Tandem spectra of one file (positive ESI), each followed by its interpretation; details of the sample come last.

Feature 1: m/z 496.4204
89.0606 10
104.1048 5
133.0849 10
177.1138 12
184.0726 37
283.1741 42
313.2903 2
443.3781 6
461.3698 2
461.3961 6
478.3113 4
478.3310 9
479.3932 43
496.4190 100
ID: Losses from the precursor: NH3 to 479.3932. Low-mass fragments fit 89.0606 C4H9O2+. RT = 2.7 min

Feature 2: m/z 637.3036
337.0238 7
393.0864 7 C15H23O8P2+
469.1160 4 C21H27O8P2+
525.1794 21 C25H35O8P2+
581.2418 68 C29H43O8P2+ (C4H8 lost)
637.3035 100 precursor
ID: Tentative composition C33H51O8P2+. This ion alone may not settle the call. (p = 0.74). RT = 2.7 min

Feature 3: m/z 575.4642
265.2132 2
279.2304 3 C18H31O2+
291.2287 3
389.3425 5 C26H45O2+
403.3538 11
431.3481 2
461.3579 2
475.3785 3 C30H51O4+
515.2346 2
521.4368 3 C36H57O2+ (3 H2O lost)
539.4473 10 C36H59O3+ (2 H2O lost)
543.4028 2
557.4561 40 C36H61O4+ (H2O lost)
575.4661 100 precursor
ID: Tentative composition C36H63O5+. A better scan would help confirm this. (p = 0.76). RT = 2.7 min

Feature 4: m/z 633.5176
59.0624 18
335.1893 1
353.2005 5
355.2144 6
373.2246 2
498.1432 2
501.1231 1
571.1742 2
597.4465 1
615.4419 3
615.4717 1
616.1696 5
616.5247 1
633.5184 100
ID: Tentative composition C38H69N2O5+. This ion alone may not settle the call. RT = 2.8 min

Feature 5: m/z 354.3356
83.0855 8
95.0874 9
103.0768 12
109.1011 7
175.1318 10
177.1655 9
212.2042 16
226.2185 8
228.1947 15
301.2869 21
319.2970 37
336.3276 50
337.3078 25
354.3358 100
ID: The ion is C22H44NO2+. A better scan would help confirm this. RT = 2.8 min

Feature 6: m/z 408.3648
89.0611 8
133.0857 7
149.0235 8
177.1124 5
195.1231 23 C8H19O5+
251.0486 5
348.2281 4
373.3140 6
391.3417 100 C22H47O5+ (NH3 lost)
408.3650 15 precursor
ID: [M+NH4]+ of C22H46O5; a weak lead is 2-[2-[2-(2-tetradecoxyethoxy)ethoxy]ethoxy]ethanol, CCCCCCCCCCCCCCOCCOCCOCCOCCO or something close to it. Likely class: Organooxygen compounds. (p = 0.60). RT = 2.8 min.
Possible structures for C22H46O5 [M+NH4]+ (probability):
- 2-[2-[2-(2-tetradecoxyethoxy)ethoxy]ethoxy]ethanol, CCCCCCCCCCCCCCOCCOCCOCCOCCO (60%)
- other (40%)

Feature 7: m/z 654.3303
525.1794 11 C25H35O8P2+
581.2421 41 C29H43O8P2+ (C4H11N lost)
637.3038 100 C33H51O8P2+ (NH3 lost)
654.3295 17 precursor
ID: [M+NH4]+ of C33H50O8P2; best candidate, uncertain: CC(C)(C)c1ccc(OP2(=O)OCC3(CO2)COP(=O)(Oc2ccc(C(C)(C)C)cc2C(C)(C)C)OC3)c(C(C)(C)C)c1. (p = 0.63). RT = 2.8 min.
Possible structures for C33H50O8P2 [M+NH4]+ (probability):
- CC(C)(C)c1ccc(OP2(=O)OCC3(CO2)COP(=O)(Oc2ccc(C(C)(C)C)cc2C(C)(C)C)OC3)c(C(C)(C)C)c1 (63%)
- other (37%)

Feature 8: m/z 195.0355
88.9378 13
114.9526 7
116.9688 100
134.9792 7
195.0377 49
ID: Likely inorganic or metal-containing ion. (p = 0.80). RT = 2.9 min

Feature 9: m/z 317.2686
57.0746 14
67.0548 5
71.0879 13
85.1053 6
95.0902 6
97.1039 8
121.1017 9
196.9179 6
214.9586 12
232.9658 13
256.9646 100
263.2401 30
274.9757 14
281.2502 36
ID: Tentative composition C18H37O4+. Some main peaks are unassigned, so the spectrum may be mixed. RT = 3.0 min

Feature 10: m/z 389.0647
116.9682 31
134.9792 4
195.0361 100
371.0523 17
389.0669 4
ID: Possibly a dimer of the ion at 195.0361. RT = 3.0 min

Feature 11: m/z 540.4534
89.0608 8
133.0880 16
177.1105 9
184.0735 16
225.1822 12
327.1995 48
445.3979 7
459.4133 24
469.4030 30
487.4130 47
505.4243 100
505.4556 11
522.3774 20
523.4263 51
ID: Losses from the precursor: NH3 to 523.4263. Low-mass fragments fit 89.0608 C4H9O2+. RT = 3.0 min

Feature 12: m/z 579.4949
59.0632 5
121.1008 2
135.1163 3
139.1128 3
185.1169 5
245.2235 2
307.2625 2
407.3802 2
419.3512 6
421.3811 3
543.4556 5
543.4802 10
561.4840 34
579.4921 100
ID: Losses from the precursor: H2O to 561.4840. Low-mass fragments fit 139.1128 C9H15O+. RT = 3.0 min

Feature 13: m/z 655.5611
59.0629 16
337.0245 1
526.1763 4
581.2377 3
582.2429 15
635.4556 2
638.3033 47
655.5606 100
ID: The ion is C38H75N2O6+. This ion alone may not settle the call. RT = 3.0 min

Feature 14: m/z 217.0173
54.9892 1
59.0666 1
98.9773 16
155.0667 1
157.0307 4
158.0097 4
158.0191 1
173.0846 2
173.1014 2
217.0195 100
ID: Likely iron adduct ion: FeC10H11NO+. (p = 0.55). RT = 3.0 min

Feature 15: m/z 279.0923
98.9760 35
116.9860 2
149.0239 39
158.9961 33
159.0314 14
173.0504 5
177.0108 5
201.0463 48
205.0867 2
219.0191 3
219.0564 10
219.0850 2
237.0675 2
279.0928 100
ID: [M+H]+ of C18H15OP: Triphenylphosphine oxide, O=P(c1ccccc1)(c1ccccc1)c1ccccc1, or an isomer much like it. RT = 3.0 min

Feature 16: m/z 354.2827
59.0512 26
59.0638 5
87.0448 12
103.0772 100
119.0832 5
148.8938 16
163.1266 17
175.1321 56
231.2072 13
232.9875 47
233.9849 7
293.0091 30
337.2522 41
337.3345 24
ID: Tentative composition C17H40NO6+. A better scan would help confirm this. RT = 3.0 min

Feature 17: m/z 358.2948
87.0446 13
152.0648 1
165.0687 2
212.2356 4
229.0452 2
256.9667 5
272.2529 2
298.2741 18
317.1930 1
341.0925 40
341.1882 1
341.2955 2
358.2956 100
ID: Tentative composition C20H40NO4+. RT = 3.0 min

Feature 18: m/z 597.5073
59.0621 5
263.2381 22 C18H31O+
280.2354 6
281.2469 95 C18H33O2+
299.2571 42 C18H35O3+
317.2675 62 C18H37O4+
455.1323 6
525.4624 6
526.4700 5
544.4809 29
561.4900 40 C36H65O4+ (2 H2O lost)
562.4911 100
579.4939 83
580.5036 23
ID: Tentative composition C36H69O6+. (p = 0.64). RT = 3.0 min

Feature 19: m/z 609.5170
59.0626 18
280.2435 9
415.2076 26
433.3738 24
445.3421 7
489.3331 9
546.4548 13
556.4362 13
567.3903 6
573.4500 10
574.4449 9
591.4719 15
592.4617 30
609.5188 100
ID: Tentative composition C36H69N2O5+. This ion alone may not settle the call. RT = 3.0 min

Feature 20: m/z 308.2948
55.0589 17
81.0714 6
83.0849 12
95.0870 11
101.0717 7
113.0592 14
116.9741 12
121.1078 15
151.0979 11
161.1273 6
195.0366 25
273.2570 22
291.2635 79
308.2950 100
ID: Tentative composition C20H38NO+. Some main peaks are unassigned, so the spectrum may be mixed. RT = 3.0 min

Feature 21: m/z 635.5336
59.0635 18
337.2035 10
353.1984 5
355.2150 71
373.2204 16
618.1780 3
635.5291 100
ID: Tentative composition C38H71N2O5+. This ion alone may not settle the call. RT = 3.1 min

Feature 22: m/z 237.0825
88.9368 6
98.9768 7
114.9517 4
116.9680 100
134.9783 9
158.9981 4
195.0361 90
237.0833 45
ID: Likely calcium adduct ion: CaC8H21O3S+. (p = 0.93). RT = 3.1 min

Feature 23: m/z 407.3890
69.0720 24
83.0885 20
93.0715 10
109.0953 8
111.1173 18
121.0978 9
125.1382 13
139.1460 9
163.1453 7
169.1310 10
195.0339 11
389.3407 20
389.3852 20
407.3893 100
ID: Tentative composition C27H51O2+. Possibly formed in the source. RT = 3.1 min

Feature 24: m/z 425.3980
83.0858 3
85.1048 3
89.0633 5
97.0981 3
125.1360 8
149.0293 13
169.1209 5
238.1414 8
239.1498 5
326.3098 9
389.3490 7
407.3874 100 C27H51O2+ (H2O lost)
408.3408 11
425.3950 47 precursor
ID: Tentative composition C27H53O3+. (p = 0.66). RT = 3.1 min.
Possible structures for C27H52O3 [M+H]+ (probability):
- 14-oxoheptacosanoic acid, CCCCCCCCCCCCCC(=O)CCCCCCCCCCCCC(=O)O (10%)
- CCCCCC(C)(O)CCCC(C)CCCC(CO)OC1C(CC)C=CC(C)C1C (8%)
- 10-oxoheptacosanoic acid, CCCCCCCCCCCCCCCCCC(=O)CCCCCCCCC(=O)O (5%)
- other (77%)

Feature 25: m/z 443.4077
97.1023 7 C7H13+
111.1165 7 C8H15+
167.1408 7
177.1596 8
193.1629 6
253.2180 8
265.2530 20
279.2562 7
283.2669 23
389.3730 10
389.3840 11
407.3890 100 C27H51O2+ (2 H2O lost)
425.3986 12 C27H53O3+ (H2O lost)
443.4066 33 precursor
ID: Tentative composition C27H55O4+. (p = 0.80). RT = 3.1 min.
Possible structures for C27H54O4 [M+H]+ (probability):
- 2,27-dihydroxyheptacosanoic acid, O=C(O)C(O)CCCCCCCCCCCCCCCCCCCCCCCCCO (4%)
- 10,13-dihydroxyheptacosanoic acid, CCCCCCCCCCCCCCC(O)CCC(O)CCCCCCCCC(=O)O (3%)
- other (93%)

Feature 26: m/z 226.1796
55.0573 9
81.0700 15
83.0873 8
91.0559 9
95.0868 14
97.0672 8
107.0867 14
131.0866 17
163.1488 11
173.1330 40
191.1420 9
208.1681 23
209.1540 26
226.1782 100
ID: Losses from the precursor: NH3 to 209.1540. Low-mass fragments fit 163.1488 C12H19+, 107.0867 C8H11+, 95.0868 C7H11+, 81.0700 C6H9+. RT = 3.1 min

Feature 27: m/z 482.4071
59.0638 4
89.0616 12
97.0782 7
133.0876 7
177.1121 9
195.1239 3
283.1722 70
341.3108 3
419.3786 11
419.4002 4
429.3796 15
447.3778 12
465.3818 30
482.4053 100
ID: Tentative composition C25H56NO7+. A better scan would help confirm this. RT = 3.1 min

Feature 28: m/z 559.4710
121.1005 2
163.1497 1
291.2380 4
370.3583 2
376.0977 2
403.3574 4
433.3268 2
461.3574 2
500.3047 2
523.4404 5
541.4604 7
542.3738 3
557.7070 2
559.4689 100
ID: Tentative composition C36H63O4+. This ion alone may not settle the call. RT = 3.1 min

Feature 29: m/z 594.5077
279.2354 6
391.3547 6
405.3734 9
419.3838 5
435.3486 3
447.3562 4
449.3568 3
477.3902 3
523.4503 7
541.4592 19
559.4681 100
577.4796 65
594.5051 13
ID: Tentative composition C36H68NO5+. This ion alone may not settle the call. RT = 3.1 min

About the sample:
Source: Homo sapiens
Clinical group: bipolar disorder (type I)
Material: fasted plasma
Method: positive mode QTOF
Title: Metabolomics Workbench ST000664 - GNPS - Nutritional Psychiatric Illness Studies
Keywords: Metabolomics Workbench, ST000664, MS analysis
